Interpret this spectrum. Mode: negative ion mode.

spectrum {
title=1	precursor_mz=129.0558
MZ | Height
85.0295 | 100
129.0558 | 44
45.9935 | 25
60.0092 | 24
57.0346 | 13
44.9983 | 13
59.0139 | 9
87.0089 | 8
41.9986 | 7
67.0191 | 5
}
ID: Best ion formula, uncertain: C6H9O3-. (p = 0.89) The spectrum may be mixed. Elutes at 3.8 min. Collision energy 77.
Peak formulas, by exact mass: 44.9983 CHO2- (C5H8O lost) | 57.0346 C3H5O- (C3H4O2 lost) | 59.0139 C2H3O2- (C4H6O lost) | 67.0191 C4H3O- (C2H6O2 lost) | 85.0295 C4H5O2- (C2H4O lost) | 87.0089 C3H3O3- (C3H6 lost) | 129.0558 precursor

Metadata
Organism: Mus musculus
Mass spectrometer: Thermo orbitrap exploris 240
Study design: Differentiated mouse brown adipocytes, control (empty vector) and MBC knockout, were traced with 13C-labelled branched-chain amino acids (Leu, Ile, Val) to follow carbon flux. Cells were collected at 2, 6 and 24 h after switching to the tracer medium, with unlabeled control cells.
Genotype: control (empty vector)
Treatment: unlabeled BCAA
Material: differentiated brown adipocytes
This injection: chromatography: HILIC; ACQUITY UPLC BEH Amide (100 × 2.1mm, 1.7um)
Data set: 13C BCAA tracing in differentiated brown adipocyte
